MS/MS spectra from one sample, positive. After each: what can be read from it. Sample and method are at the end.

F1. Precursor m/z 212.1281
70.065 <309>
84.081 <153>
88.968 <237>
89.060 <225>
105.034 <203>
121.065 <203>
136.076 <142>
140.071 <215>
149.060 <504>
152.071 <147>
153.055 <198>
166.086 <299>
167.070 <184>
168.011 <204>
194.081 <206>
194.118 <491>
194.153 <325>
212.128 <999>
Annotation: Likely formula C11H17NO3 ([M+H]+, ion C11H18NO3+). Eluted at 0.5 min.
Ranked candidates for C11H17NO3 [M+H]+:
  0.40 Dioxethedrin, CCNC(C)C(O)c1ccc(O)c(O)c1
  0.60 not listed
Annotated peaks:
  212.128 precursor
  194.118 C11H16NO2+ (H2O lost)
  167.070 C9H11O3+ (C2H7N lost)
  166.086 C9H12NO2+ (C2H6O lost)
  153.055 C8H9O3+ (C3H9N lost)
  152.071 C8H10NO2+ (C3H8O lost)
  149.060 C9H9O2+ (C2H9NO lost)
  140.071 C7H10NO2+ (C4H8O lost)
  136.076 C8H10NO+ (C3H8O2 lost)
  121.065 C8H9O+ (C3H9NO2 lost)
  105.034 C7H5O+
  84.081 C5H10N+
  70.065 C4H8N+

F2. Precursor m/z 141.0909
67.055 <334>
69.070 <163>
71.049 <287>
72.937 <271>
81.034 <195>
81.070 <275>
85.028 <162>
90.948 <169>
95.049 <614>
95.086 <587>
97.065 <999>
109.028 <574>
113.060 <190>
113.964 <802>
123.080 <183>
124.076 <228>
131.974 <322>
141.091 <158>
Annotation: Losses from the precursor: C2H4 to 113.060, CH2O2 to 95.086, C2H6O to 95.049, C2H4O2 to 81.070. By mass alone: 123.080 C8H11O+, 113.060 C6H9O2+, 97.065 C6H9O+, 95.086 C7H11+, 95.049 C6H7O+, 85.028 C4H5O2+, 81.070 C6H9+, 81.034 C5H5O+, 71.049 C4H7O+, 69.070 C5H9+, 67.055 C5H7+. Eluted at 0.5 min.

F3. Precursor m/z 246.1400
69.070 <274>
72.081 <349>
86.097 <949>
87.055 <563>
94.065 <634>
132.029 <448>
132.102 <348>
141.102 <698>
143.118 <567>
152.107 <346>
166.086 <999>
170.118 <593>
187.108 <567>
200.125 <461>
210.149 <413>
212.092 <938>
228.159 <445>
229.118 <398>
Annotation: By mass alone: 170.118 C9H16NO2+, 143.118 C7H15N2O+, 141.102 C7H13N2O+, 87.055 C3H7N2O+. Eluted at 0.5 min.

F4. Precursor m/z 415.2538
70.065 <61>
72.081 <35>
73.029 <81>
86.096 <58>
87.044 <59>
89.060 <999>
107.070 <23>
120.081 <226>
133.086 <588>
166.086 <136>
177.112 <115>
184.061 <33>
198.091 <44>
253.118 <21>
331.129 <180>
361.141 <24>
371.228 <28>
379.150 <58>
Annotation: By mass alone: 133.086 C6H13O3+, 120.081 C8H10N+, 89.060 C4H9O2+, 87.044 C4H7O2+, 86.096 C5H12N+, 73.029 C3H5O2+, 70.065 C4H8N+. Commonly read as 133.086 (polyethylene glycol unit), 120.081 (phenylalanine immonium), 89.060 (polyethylene glycol unit), though other structures fit. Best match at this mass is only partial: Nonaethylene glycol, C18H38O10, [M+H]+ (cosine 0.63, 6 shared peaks). Eluted at 0.5 min.

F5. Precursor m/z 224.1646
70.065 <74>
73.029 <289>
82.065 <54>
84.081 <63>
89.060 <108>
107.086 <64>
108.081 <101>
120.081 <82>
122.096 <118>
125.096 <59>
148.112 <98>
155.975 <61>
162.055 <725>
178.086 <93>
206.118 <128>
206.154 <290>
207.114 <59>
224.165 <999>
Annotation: Likely formula C13H21NO2 ([M+H]+, ion C13H22NO2+). Eluted at 0.5 min.
Annotated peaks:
  224.165 precursor
  206.154 C13H20NO+ (H2O lost)
  148.112 C10H14N+ (C3H8O2 lost)
  125.096 C8H13O+ (C5H9NO lost)
  122.096 C8H12N+
  120.081 C8H10N+
  108.081 C7H10N+
  107.086 C8H11+
  84.081 C5H10N+
  82.065 C5H8N+
  73.029 C3H5O2+
  70.065 C4H8N+

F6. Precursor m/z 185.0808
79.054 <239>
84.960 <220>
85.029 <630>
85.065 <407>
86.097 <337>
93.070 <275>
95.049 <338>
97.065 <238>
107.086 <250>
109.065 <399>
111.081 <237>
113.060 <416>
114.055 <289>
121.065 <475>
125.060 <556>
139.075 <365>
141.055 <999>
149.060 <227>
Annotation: Losses from the precursor: CH2O2 to 139.075, C2H4O2 to 125.060, CH2O2 + H2O to 121.065, C2H2O3 to 111.081. By mass alone: 141.055 C7H9O3+, 125.060 C7H9O2+, 121.065 C8H9O+, 114.055 C5H8NO2+, 113.060 C6H9O2+, 111.081 C7H11O+, 109.065 C7H9O+, 107.086 C8H11+, 97.065 C6H9O+, 95.049 C6H7O+, 93.070 C7H9+, 85.065 C5H9O+, 85.029 C4H5O2+, 79.054 C6H7+. Eluted at 0.5 min.

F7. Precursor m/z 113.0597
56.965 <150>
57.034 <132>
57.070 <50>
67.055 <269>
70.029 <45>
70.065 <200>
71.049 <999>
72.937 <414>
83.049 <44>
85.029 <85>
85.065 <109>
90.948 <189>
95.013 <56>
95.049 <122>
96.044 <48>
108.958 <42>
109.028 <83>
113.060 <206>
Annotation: Losses from the precursor: H2O to 95.049, CO to 85.065, C2H2O to 71.049, CH2O2 to 67.055. By mass alone: 95.049 C6H7O+, 85.065 C5H9O+, 85.029 C4H5O2+, 71.049 C4H7O+, 67.055 C5H7+, 57.034 C3H5O+. Eluted at 0.5 min.

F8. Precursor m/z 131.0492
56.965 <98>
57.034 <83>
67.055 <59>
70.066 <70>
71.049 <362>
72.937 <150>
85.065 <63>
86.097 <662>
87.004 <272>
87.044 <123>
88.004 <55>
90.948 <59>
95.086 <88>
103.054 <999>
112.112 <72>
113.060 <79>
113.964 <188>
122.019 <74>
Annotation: Losses from the precursor: CO to 103.054. By mass alone: 103.054 C8H7+, 70.066 C4H8N+, 67.055 C5H7+, 57.034 C3H5O+. Eluted at 0.5 min.

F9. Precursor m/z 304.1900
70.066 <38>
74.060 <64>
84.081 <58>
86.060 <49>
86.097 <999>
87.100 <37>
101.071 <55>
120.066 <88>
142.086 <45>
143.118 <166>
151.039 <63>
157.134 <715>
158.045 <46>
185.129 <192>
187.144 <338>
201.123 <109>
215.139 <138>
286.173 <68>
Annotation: By mass alone: 157.134 C8H17N2O+, 143.118 C7H15N2O+, 120.066 C4H10NO3+, 101.071 C4H9N2O+, 86.097 C5H12N+, 84.081 C5H10N+, 74.060 C3H8NO+. Commonly read as 86.097 (leucine or isoleucine immonium), though other structures fit. Eluted at 0.5 min.

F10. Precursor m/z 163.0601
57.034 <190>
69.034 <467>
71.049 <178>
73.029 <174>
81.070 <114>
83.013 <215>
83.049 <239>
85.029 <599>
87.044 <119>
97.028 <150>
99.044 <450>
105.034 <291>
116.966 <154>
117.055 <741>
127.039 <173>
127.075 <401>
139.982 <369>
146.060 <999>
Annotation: The ion is C6H11O5+. Eluted at 0.5 min.
Annotated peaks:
  127.039 C6H7O3+ (2 H2O lost)
  117.055 C5H9O3+ (CH2O2 lost)
  99.044 C5H7O2+ (CH2O2 + H2O lost)
  97.028 C5H5O2+ (CH6O3 lost)
  87.044 C4H7O2+ (C2H4O3 lost)
  85.029 C4H5O2+ (C2H6O3 lost)
  83.049 C5H7O+ (CH4O4 lost)
  83.013 C4H3O2+ (C2H8O3 lost)
  73.029 C3H5O2+ (C3H6O3 lost)
  71.049 C4H7O+ (C2H4O4 lost)
  69.034 C4H5O+ (C2H6O4 lost)
  57.034 C3H5O+

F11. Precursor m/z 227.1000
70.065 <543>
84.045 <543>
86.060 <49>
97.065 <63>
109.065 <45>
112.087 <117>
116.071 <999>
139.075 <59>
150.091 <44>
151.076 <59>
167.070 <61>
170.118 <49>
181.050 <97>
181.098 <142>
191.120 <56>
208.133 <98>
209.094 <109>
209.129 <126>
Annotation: By mass alone: 116.071 C5H10NO2+, 97.065 C6H9O+, 84.045 C4H6NO+, 70.065 C4H8N+. Commonly read as 84.045 (glutamate or glutamine fragment), 70.065 (proline immonium), though other structures fit. Eluted at 0.5 min.

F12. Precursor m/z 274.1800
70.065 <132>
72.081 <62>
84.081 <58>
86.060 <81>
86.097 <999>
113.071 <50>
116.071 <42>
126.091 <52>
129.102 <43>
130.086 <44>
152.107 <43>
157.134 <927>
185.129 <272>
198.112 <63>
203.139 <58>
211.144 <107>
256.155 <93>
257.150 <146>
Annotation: Tentative composition C17H24NO2+. A better scan would help confirm this. Eluted at 0.6 min.

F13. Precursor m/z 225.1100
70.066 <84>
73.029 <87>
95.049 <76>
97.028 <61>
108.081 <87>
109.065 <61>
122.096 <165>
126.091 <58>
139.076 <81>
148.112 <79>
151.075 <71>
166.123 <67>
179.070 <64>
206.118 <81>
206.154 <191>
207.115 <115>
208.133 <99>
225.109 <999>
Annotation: By mass alone: 148.112 C10H14N+, 122.096 C8H12N+, 108.081 C7H10N+, 73.029 C3H5O2+, 70.066 C4H8N+. Commonly read as 70.066 (proline immonium), though other structures fit. Eluted at 0.6 min.

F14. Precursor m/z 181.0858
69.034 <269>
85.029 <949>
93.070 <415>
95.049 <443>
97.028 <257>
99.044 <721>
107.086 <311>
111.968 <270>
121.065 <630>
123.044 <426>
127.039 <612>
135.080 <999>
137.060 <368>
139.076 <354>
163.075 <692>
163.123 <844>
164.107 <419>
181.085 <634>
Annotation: Losses from the precursor: H2O to 163.075, C2H2O to 139.076, CH2O2 to 135.080, C2H4O2 to 121.065. By mass alone: 135.080 C9H11O+, 127.039 C6H7O3+, 123.044 C7H7O2+, 121.065 C8H9O+, 107.086 C8H11+, 99.044 C5H7O2+, 97.028 C5H5O2+, 95.049 C6H7O+, 93.070 C7H9+, 85.029 C4H5O2+, 69.034 C4H5O+. Eluted at 0.6 min.

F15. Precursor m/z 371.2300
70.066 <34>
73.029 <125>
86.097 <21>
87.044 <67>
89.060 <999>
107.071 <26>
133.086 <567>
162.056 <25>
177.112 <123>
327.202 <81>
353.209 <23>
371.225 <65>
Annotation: [M+H]+ of C16H34O9; probably Octaethylene glycol, OCCOCCOCCOCCOCCOCCOCCOCCO or a near isomer. Eluted at 0.6 min.
Ranked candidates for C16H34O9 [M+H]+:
  0.46 Octaethylene glycol, OCCOCCOCCOCCOCCOCCOCCOCCO
  0.54 not listed
Annotated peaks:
  371.225 precursor
  327.202 C14H31O8+ (C2H4O lost)
  177.112 C8H17O4+
  133.086 C6H13O3+
  89.060 C4H9O2+
  87.044 C4H7O2+
  73.029 C3H5O2+

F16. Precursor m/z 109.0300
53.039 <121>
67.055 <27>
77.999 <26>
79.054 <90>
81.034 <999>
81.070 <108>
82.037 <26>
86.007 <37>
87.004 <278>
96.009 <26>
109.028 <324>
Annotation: Likely formula C6H4O2 ([M+H]+, ion C6H5O2+). Eluted at 0.6 min.
Ranked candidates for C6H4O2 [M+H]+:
  0.30 1,4-benzoquinone, O=C1C=CC(=O)C=C1
  0.07 1,2-Benzoquinone, O=C1C=CC=CC1=O
  0.04 7-oxabicyclo[2.2.1]hepta-3,5-dien-2-one, O=C1C=C2C=CC1O2
  0.59 not listed
Annotated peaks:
  109.028 precursor
  81.034 C5H5O+ (CO lost)
  53.039 C4H5+ (C2O2 lost)

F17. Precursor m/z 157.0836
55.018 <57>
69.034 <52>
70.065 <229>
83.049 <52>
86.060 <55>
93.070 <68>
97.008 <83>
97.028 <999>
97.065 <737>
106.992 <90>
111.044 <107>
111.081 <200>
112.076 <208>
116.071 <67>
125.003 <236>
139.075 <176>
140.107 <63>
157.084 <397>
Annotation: By mass alone: 116.071 C5H10NO2+, 112.076 C6H10NO+, 111.044 C6H7O2+, 97.028 C5H5O2+, 86.060 C4H8NO+, 83.049 C5H7O+. Eluted at 0.6 min.

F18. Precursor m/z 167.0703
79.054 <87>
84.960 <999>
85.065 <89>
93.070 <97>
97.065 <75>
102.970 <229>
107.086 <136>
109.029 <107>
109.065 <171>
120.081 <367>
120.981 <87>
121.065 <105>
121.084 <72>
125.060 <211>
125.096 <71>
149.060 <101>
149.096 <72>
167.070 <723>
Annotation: Losses from the precursor: H2O to 149.060, C2H2O to 125.060, CH2O2 to 121.065. By mass alone: 125.060 C7H9O2+, 121.065 C8H9O+, 109.065 C7H9O+, 109.029 C6H5O2+, 107.086 C8H11+, 97.065 C6H9O+, 93.070 C7H9+, 85.065 C5H9O+, 79.054 C6H7+. Eluted at 0.6 min.

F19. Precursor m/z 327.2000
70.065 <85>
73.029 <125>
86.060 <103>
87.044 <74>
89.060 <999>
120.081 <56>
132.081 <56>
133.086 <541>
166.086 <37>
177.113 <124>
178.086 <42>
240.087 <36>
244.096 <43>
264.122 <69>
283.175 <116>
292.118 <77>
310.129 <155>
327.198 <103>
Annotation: Likely heptaethylene glycol, OCCOCCOCCOCCOCCOCCOCCO (C14H30O8, [M+H]+). A better scan would help confirm this. Eluted at 0.6 min.
Ranked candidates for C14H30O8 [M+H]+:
  0.81 heptaethylene glycol, OCCOCCOCCOCCOCCOCCOCCO
  0.19 not listed
Annotated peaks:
  327.198 precursor
  283.175 C12H27O7+ (C2H4O lost)
  177.113 C8H17O4+ from *CCOCCOCCOCCO
  133.086 C6H13O3+ from *CCOCCOCCO
  89.060 C4H9O2+ from *CCOCCO
  87.044 C4H7O2+
  73.029 C3H5O2+

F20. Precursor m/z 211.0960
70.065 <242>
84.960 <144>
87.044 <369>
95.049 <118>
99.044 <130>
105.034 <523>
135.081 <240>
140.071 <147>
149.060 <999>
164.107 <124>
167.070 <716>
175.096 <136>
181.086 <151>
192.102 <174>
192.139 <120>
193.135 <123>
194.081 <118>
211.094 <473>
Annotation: Losses from the precursor: CH2O to 181.086. By mass alone: 140.071 C7H10NO2+, 135.081 C9H11O+, 99.044 C5H7O2+, 95.049 C6H7O+, 87.044 C4H7O2+, 70.065 C4H8N+. Commonly read as 70.065 (proline immonium), though other structures fit. Eluted at 0.6 min.

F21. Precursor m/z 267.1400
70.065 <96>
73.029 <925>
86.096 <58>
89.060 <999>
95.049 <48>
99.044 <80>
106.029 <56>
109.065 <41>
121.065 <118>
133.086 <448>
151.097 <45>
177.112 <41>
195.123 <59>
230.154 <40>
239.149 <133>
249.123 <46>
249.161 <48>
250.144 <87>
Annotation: By mass alone: 121.065 C8H9O+, 99.044 C5H7O2+, 89.060 C4H9O2+, 73.029 C3H5O2+. Commonly read as 89.060 (polyethylene glycol unit), though other structures fit. Eluted at 0.6 min.

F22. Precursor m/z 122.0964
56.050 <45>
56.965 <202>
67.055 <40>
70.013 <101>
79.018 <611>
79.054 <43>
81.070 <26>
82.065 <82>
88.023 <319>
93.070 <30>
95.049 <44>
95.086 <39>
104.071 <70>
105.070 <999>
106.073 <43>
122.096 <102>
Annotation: The ion is C8H12N+. Some main peaks are unassigned, so the spectrum may be mixed. Eluted at 0.7 min.

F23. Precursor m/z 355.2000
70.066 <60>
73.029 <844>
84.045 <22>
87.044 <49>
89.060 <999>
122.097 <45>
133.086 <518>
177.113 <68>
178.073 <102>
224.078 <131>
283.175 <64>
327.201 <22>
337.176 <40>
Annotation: By mass alone: 133.086 C6H13O3+, 89.060 C4H9O2+, 73.029 C3H5O2+, 70.066 C4H8N+. Commonly read as 133.086 (polyethylene glycol unit), 89.060 (polyethylene glycol unit), though other structures fit. Eluted at 0.7 min.

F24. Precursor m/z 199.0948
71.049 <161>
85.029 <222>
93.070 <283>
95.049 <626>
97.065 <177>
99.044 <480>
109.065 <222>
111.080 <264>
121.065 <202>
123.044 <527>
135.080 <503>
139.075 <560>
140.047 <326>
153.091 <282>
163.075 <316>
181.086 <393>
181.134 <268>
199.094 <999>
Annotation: By mass alone: 135.080 C9H11O+, 123.044 C7H7O2+, 121.065 C8H9O+, 111.080 C7H11O+, 109.065 C7H9O+, 99.044 C5H7O2+, 97.065 C6H9O+, 95.049 C6H7O+, 93.070 C7H9+, 85.029 C4H5O2+, 71.049 C4H7O+. Eluted at 0.7 min.

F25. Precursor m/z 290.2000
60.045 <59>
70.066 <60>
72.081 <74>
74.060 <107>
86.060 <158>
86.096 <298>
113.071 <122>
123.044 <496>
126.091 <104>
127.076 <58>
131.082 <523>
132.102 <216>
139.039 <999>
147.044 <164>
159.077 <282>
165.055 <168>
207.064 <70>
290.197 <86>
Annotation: By mass alone: 113.071 C5H9N2O+, 86.096 C5H12N+, 86.060 C4H8NO+, 74.060 C3H8NO+, 72.081 C4H10N+, 70.066 C4H8N+, 60.045 C2H6NO+. Commonly read as 86.096 (leucine or isoleucine immonium), though other structures fit. Eluted at 0.7 min.

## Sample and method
Source given for the study: environmental samples
Instrument: Q Exactive
Preparation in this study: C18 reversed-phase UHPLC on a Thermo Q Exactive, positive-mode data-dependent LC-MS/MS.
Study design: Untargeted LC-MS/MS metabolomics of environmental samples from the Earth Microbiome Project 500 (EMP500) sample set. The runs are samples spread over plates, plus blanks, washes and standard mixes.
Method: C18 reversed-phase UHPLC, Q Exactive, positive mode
Dataset: EMP 500 Metabolomics
